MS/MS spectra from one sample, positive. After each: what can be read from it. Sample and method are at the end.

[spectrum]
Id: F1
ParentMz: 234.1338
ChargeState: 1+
83.049 : 43 C5H7O+ (C5H13NO4 lost); 99.044 : 100 C5H7O2+ (C5H13NO3 lost)
110.060 : 36 C6H8NO+ (C4H12O4 lost); 111.044 : 65 C6H7O2+ (C4H13NO3 lost)
124.076 : 25 C7H10NO+ (C3H10O4 lost); 125.060 : 64 C7H9O2+ (C3H11NO3 lost)
128.071 : 33 C6H10NO2+ (C4H10O3 lost); 140.071 : 25 C7H10NO2+ (C3H10O3 lost)
142.086 : 61 C7H12NO2+ (C3H8O3 lost); 143.070 : 25 C7H11O3+ (C3H9NO2 lost)
152.071 : 30 C8H10NO2+ (C2H10O3 lost); 184.097 : 48 C9H14NO3+ (CH6O2 lost)
202.108 : 68 C9H16NO4+ (CH4O lost); 217.108 : 32 C10H17O5+ (NH3 lost)
Interpretation: Tentatively N-(4-hydroxy-2,5-dimethoxy-6-methyloxan-3-yl)acetamide, COC1OC(C)C(OC)C(O)C1NC(C)=O or a related isomer (C10H19NO5, [M+H]+). Likely class: Organooxygen compounds. Retention 1.5 min.

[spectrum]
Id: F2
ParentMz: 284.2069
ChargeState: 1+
89.060 : 64 C4H9O2+ (C8H21NO4 lost); 97.029 : 6 C5H5O2+ (C7H25NO4 lost)
127.039 : 20 C6H7O3+ (C6H23NO3 lost); 133.086 : 56 C6H13O3+ (C6H17NO3 lost)
151.096 : 6 C6H15O4+ (C6H15NO2 lost); 177.112 : 6
199.060 : 6; 224.164 : 6
226.144 : 25; 239.150 : 100 C10H23O6+ (C2H7N lost)
266.105 : 6; 266.141 : 10
267.097 : 6; 267.131 : 11
Interpretation: Likely formula C12H26O6 ([M+NH4]+, ion C12H30NO6+). Likely class: Organooxygen compounds. Retention 1.5 min.
Possible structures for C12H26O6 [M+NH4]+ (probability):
- 3,6,9,12,15-Pentaoxaheptadecan-1-ol, CCOCCOCCOCCOCCOCCO (41%)
- something else (59%)

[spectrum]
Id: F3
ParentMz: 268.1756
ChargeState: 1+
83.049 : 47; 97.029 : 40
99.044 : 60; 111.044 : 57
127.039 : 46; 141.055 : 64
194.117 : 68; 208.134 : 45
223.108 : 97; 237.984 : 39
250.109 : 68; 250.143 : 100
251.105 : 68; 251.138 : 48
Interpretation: Ion formula probably C11H26NO6+. This spectrum alone may not be enough to confirm it. Retention 1.5 min.

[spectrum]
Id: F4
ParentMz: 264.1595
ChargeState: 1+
83.049 : 5 C5H7O+ (C10H15NO2 lost); 84.045 : 3 C4H6NO+ (C11H16O2 lost)
110.060 : 2 C6H8NO+ (C9H14O2 lost); 111.044 : 7 C6H7O2+ (C9H15NO lost)
126.055 : 4 C6H8NO2+ (C9H14O lost); 128.071 : 6 C6H10NO2+ (C9H12O lost)
142.087 : 2 C7H12NO2+ (C8H10O lost); 152.071 : 3 C8H10NO2+ (C7H12O lost)
196.097 : 8 C10H14NO3+ (C5H8 lost); 214.108 : 6
232.118 : 9; 246.111 : 7
246.152 : 3; 264.160 : 100 C15H22NO3+ precursor
Interpretation: Ion formula probably C15H22NO3+. Retention 1.5 min.

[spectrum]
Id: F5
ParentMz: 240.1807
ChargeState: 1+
87.044 : 3; 89.060 : 50 C4H9O2+ (C6H17NO3 lost)
90.063 : 3; 99.044 : 7 C5H7O2+ (C5H19NO3 lost)
107.070 : 4 C4H11O3+ (*OCCOCCO); 127.039 : 3
133.086 : 31; 151.097 : 5 C6H15O4+ (*OCCOCCOCCO)
159.066 : 4; 173.081 : 3
177.112 : 6 C8H17O4+ (C2H9NO lost); 195.123 : 100 C8H19O5+ (C2H7N lost)
223.108 : 2
Interpretation: [M+NH4]+ of C10H22O5, probably 3,6,9,12-Tetraoxatetradecan-1-ol, CCOCCOCCOCCOCCO. Likely class: Organooxygen compounds. Retention 1.5 min.
Possible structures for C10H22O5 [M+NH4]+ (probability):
- 3,6,9,12-Tetraoxatetradecan-1-ol, CCOCCOCCOCCOCCO (72%)
- something else (28%)

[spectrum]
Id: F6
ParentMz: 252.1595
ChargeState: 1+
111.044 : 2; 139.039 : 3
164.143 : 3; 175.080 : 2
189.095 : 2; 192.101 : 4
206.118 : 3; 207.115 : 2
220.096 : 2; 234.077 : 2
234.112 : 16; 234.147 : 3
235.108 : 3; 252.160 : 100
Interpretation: Ion formula probably C14H22NO3+. Retention 1.6 min.

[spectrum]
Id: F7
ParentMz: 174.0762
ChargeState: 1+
82.029 : 3; 86.060 : 5 C4H8NO+ (C3H4O3 lost)
88.076 : 3; 96.045 : 9 C5H6NO+ (C2H6O3 lost)
100.039 : 41 C4H6NO2+ (C3H6O2 lost); 114.055 : 12 C5H8NO2+ (C2H4O2 lost)
118.050 : 3; 128.071 : 23 C6H10NO2+ (CH2O2 lost)
132.066 : 100 C5H10NO3+ (C2H2O lost); 142.050 : 34 C6H8NO3+ (CH4O lost)
156.066 : 10 C7H10NO3+ (H2O lost); 174.076 : 9 C7H12NO4+ precursor
Interpretation: Likely formula C7H11NO4 ([M+H]+, ion C7H12NO4+). Retention 1.6 min.

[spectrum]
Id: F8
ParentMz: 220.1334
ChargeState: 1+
82.065 : 3 C5H8N+ (C8H10O2 lost); 83.049 : 8 C5H7O+ (C8H11NO lost)
84.045 : 9 C4H6NO+ (C9H12O lost); 99.044 : 3 C5H7O2+ (C8H11N lost)
110.060 : 6 C6H8NO+ (C7H10O lost); 111.044 : 19 C6H7O2+ (C7H11N lost)
113.060 : 7 C6H9O2+ (C7H9N lost); 118.086 : 3 C5H12NO2+ (C8H6 lost)
126.055 : 14 C6H8NO2+ (C7H10 lost); 128.071 : 22 C6H10NO2+ (C7H8 lost)
152.071 : 4 C8H10NO2+ (C5H8 lost); 170.081 : 34
188.092 : 10; 220.133 : 100 C13H18NO2+ precursor
Interpretation: Likely formula C13H17NO2 ([M+H]+, ion C13H18NO2+). Retention 1.6 min.

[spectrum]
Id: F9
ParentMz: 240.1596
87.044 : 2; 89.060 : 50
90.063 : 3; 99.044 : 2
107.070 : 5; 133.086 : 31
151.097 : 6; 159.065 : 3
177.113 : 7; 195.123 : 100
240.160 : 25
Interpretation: Ion formula probably C13H22NO3+. A better scan would help confirm this. Retention 1.6 min.

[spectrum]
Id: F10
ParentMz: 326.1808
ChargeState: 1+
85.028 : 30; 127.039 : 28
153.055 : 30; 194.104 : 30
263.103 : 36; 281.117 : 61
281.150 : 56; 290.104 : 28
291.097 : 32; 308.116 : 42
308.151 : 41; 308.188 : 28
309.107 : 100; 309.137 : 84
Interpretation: Fragments with one fitting formula: 85.028 C4H5O2+. Retention 1.7 min.

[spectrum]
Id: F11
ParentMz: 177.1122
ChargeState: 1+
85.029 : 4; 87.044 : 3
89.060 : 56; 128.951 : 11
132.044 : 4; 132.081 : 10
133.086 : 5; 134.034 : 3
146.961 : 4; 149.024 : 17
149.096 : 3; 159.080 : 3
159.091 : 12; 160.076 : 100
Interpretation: Composition C8H17O4+; not identified further. Retention 1.8 min.

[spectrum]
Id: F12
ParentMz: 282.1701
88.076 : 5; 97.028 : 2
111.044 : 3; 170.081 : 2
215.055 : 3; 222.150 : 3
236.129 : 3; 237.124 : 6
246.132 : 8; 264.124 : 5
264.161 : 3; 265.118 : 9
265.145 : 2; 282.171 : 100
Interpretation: Ion formula probably C15H24NO4+. Retention 1.8 min.

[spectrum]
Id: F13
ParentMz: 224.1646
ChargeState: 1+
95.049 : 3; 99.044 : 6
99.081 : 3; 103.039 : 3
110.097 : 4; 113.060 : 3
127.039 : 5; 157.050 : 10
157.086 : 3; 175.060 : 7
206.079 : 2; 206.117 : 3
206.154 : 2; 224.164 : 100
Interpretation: Ion formula probably C13H22NO2+. Another ion of the same compound would help confirm this. Retention 1.8 min.

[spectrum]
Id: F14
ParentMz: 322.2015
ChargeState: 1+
111.044 : 2 C6H7O2+; 123.104 : 2
125.060 : 6 C7H9O2+ (C11H19NO2 lost); 130.086 : 2 C6H12NO2+ (C12H16O2 lost)
135.044 : 4 C8H7O2+ (C10H21NO2 lost); 138.055 : 2 C7H8NO2+ (C11H20O2 lost)
139.075 : 2 C8H11O2+ (C10H17NO2 lost); 200.092 : 4 C9H14NO4+ (C9H14 lost)
277.119 : 2; 304.125 : 3
304.158 : 2; 304.192 : 2
305.113 : 3; 322.202 : 100 C18H28NO4+ precursor
Interpretation: Composition C18H28NO4+; not identified further. A better scan would help confirm this. Retention 1.8 min.

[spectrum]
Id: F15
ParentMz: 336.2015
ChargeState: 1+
97.029 : 3; 99.044 : 4 C5H7O2+
101.060 : 4 C5H9O2+; 110.060 : 4
111.044 : 3; 142.087 : 3
144.102 : 11 C7H14NO2+ (C8H16O5 lost); 162.113 : 100 C7H16NO3+ (C8H14O4 lost)
176.093 : 7 C7H14NO4+ (C8H16O3 lost); 259.130 : 3
291.134 : 7; 304.176 : 34 C14H26NO6+ (CH4O lost)
318.143 : 5; 319.127 : 8
Interpretation: Likely formula C15H29NO7 ([M+H]+, ion C15H30NO7+). Retention 1.8 min.

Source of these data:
Source given for the study: Ocean Environmental Samples
Instrument: Q Exactive
Method: Q Exactive
Project: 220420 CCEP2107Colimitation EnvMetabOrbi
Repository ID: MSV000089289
